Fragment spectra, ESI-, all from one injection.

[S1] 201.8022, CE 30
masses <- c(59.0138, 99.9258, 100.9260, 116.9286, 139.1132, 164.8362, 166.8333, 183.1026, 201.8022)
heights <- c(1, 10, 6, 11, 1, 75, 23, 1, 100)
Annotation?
Likely inorganic or metal-containing ion. Estimated probability 0.80. Retention 5.5 min.

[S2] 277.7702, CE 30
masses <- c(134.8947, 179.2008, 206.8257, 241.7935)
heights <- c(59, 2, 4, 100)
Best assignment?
Likely inorganic or metal-containing ion. Estimated probability 0.80. Retention 5.5 min.

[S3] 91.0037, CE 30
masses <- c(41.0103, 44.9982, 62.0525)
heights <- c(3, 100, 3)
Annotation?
Ion formula C2H3O4-; adduct and structure open. This scan alone may not settle the call. Estimated probability 0.96. Retention 5.5 min.
Peak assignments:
- 44.9982 CHO2- (loss of CH2O2)

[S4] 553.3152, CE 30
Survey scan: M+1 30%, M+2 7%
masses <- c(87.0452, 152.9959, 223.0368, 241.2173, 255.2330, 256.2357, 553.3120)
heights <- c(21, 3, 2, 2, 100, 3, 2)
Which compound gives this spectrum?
Ion formula probably C26H50O10P-. Retention 5.5 min.
Peak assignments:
- 87.0452 C4H7O2-
- 255.2330 C16H31O2-
- 553.3120 C26H50O10P- (precursor)

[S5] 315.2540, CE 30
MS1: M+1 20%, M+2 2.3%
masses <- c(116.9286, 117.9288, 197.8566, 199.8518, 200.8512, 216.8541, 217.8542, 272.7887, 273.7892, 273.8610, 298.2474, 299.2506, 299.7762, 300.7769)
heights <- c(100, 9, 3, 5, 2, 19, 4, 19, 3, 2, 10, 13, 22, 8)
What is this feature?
Ion formula C18H35O4-; adduct and structure open. This scan alone may not settle the call. Some main peaks are unassigned, so the spectrum may be mixed. Retention 5.5 min.

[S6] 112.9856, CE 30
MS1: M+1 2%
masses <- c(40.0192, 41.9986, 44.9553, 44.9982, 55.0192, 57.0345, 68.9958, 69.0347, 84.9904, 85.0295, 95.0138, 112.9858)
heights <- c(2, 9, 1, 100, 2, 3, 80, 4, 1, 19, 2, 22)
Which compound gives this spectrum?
Ion formula C2F3O2-; adduct and structure open. Retention 5.5 min.

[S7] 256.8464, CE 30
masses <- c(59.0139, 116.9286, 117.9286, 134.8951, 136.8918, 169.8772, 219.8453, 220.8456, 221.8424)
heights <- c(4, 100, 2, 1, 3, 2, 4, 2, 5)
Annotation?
Likely inorganic or metal-containing ion. Estimated probability 0.80. Retention 5.5 min.

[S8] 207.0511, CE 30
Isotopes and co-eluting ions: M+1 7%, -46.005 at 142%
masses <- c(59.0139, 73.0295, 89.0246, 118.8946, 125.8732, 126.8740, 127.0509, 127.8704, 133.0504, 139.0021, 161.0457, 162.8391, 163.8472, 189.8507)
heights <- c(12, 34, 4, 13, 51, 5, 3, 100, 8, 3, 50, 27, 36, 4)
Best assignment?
Ion formula C7H11O7-; adduct and structure open. Some main peaks are unassigned, so the spectrum may be mixed. Retention 5.6 min.

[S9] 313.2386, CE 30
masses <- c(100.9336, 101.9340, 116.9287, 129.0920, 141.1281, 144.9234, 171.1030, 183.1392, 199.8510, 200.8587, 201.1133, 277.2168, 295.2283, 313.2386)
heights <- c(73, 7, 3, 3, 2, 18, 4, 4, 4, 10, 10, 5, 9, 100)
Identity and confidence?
Ion formula C18H33O4-; adduct and structure open. The spectrum may be mixed. Retention 5.5 min.

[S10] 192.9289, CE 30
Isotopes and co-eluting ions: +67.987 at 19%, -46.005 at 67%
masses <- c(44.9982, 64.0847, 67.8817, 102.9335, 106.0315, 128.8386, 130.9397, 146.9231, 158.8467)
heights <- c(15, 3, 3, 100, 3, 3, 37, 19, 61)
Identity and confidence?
Likely inorganic or metal-containing ion. Estimated probability 0.80. Retention 5.5 min.

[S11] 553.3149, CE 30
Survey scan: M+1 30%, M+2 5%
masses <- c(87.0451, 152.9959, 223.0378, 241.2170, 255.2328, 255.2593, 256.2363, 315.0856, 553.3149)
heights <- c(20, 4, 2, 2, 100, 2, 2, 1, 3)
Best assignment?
Ion formula probably C26H50O10P-. Retention 5.5 min.
Peak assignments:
- 87.0451 C4H7O2-
- 255.2328 C16H31O2-
- 553.3149 C26H50O10P- (precursor)

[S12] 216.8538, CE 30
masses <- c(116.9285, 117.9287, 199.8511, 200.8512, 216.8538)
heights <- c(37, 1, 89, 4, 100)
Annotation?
Likely inorganic or metal-containing ion. Estimated probability 0.80. Retention 5.5 min.

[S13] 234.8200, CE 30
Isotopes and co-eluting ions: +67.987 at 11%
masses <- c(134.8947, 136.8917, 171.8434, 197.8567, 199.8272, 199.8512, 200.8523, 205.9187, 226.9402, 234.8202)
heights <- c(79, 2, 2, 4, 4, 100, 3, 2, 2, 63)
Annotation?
Likely inorganic or metal-containing ion. Estimated probability 0.80. Retention 5.5 min.

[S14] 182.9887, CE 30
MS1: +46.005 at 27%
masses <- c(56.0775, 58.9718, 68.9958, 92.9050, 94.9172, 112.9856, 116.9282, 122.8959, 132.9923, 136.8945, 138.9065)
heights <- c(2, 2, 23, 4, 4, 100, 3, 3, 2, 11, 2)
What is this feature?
Likely inorganic or metal-containing ion. Estimated probability 0.80. Retention 5.5 min.

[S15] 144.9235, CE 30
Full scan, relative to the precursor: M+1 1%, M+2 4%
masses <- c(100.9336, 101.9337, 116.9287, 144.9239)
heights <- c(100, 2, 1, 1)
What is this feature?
Likely inorganic or metal-containing ion. This scan alone may not settle the call. Estimated probability 0.77. Retention 5.6 min.

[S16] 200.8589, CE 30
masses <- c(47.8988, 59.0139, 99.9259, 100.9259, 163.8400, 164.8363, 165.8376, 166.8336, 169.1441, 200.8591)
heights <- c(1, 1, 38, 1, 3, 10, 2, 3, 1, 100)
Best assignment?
Likely inorganic or metal-containing ion. Estimated probability 0.80. Retention 5.5 min.

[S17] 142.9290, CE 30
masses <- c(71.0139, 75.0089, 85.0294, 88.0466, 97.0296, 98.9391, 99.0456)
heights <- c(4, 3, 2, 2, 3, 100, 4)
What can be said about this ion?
Likely inorganic or metal-containing ion. Estimated probability 0.80. Retention 5.5 min.

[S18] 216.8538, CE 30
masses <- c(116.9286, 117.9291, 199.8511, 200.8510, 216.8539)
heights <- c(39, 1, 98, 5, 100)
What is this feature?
Likely inorganic or metal-containing ion. Estimated probability 0.80. Retention 5.5 min.

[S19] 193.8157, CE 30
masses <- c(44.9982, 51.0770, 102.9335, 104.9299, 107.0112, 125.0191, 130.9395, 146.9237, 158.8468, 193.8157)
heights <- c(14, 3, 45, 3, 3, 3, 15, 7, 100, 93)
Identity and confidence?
Likely inorganic or metal-containing ion. Estimated probability 0.80. Retention 5.5 min.

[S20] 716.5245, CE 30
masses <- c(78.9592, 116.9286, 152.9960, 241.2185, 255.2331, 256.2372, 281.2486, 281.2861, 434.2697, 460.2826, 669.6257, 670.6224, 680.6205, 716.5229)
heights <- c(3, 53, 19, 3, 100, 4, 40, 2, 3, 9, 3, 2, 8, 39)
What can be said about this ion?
C39H75NO8P-; most likely C39H76NO8P as [M-H]-. No structure assigned. Class: Glycerophospholipids. Estimated probability 0.98. The spectrum may be mixed. Retention 5.6 min.
Peak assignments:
- 152.9960 C3H6O5P-
- 255.2331 C16H31O2-
- 281.2486 C18H33O2-
- 460.2826 C23H43NO6P-
- 716.5229 C39H75NO8P- (precursor)
Ranked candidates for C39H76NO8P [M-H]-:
- LNAPE 16:0/N-18:1, CCCCCCCCC=CCCCCCCCC(=O)NCCOP(=O)(O)OCC(O)COC(=O)CCCCCCCCCCCCCCC: 0.24
- CCCCCCC=CCCCCCCCCCC(=O)OCC(O)COP(=O)(O)OCCNC(=O)CCCCCCCCCCCCCCC: 0.03
- something else: 0.73

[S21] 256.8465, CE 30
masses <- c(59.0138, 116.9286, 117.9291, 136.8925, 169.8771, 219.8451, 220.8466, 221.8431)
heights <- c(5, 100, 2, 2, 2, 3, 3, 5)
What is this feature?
Likely inorganic or metal-containing ion. Estimated probability 0.80. Retention 5.5 min.

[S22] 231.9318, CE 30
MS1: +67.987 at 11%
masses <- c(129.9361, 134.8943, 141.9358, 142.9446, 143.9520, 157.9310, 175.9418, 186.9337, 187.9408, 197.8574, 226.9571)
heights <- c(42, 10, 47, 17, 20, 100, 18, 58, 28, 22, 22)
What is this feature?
Likely inorganic or metal-containing ion. Estimated probability 0.80. Retention 5.5 min.

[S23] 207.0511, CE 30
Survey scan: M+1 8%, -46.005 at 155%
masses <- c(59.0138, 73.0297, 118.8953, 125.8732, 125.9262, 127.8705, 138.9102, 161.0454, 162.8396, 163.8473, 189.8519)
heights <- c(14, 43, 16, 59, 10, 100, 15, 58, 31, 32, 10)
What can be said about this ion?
Ion formula C7H11O7-; adduct and structure open. Some main peaks are unassigned, so the spectrum may be mixed. Retention 5.5 min.

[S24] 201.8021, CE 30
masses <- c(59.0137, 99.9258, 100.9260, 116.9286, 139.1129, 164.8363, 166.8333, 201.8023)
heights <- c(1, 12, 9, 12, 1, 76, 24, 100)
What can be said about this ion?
Likely inorganic or metal-containing ion. Estimated probability 0.80. Retention 5.5 min.

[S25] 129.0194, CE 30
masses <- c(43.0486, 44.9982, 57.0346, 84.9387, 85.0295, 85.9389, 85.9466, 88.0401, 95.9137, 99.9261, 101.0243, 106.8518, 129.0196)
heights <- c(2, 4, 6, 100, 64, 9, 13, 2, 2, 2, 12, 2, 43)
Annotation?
C5H5O4-; most likely C5H6O4 as [M-H]-. No structure assigned. The spectrum may be mixed. Retention 5.5 min.

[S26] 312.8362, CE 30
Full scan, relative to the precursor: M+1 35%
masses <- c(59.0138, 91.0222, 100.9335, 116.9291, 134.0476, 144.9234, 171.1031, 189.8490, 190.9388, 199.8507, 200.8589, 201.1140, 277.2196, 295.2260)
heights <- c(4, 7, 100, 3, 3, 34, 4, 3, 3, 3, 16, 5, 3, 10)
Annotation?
Likely inorganic or metal-containing ion. Estimated probability 0.80. Retention 5.5 min.

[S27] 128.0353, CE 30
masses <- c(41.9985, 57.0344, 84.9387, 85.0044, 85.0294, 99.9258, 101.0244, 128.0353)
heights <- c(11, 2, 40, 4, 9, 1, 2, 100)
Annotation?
Ion formula C5H6NO3-; adduct and structure open. Retention 5.5 min.

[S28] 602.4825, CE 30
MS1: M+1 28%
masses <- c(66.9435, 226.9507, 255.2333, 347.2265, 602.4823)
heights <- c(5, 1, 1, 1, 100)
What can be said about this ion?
Ion formula probably C34H68NO5S-. Retention 5.5 min.

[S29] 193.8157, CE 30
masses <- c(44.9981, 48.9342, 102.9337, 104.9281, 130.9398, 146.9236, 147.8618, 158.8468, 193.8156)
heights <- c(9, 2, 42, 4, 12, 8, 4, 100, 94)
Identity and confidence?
Likely inorganic or metal-containing ion. Estimated probability 0.80. Retention 5.6 min.

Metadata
Organism or sample type: Lacticaseibacillus casei
Instrument: Thermo Orbitrap Exploris 120
Method: negative ion mode, reversed phase
Medium: MRS
Dose: 1.5 mM
Material: bacterial cells
Genotype: wild type
Treatment: hydrogen peroxide oxidative stress
Time: 2 hours
Data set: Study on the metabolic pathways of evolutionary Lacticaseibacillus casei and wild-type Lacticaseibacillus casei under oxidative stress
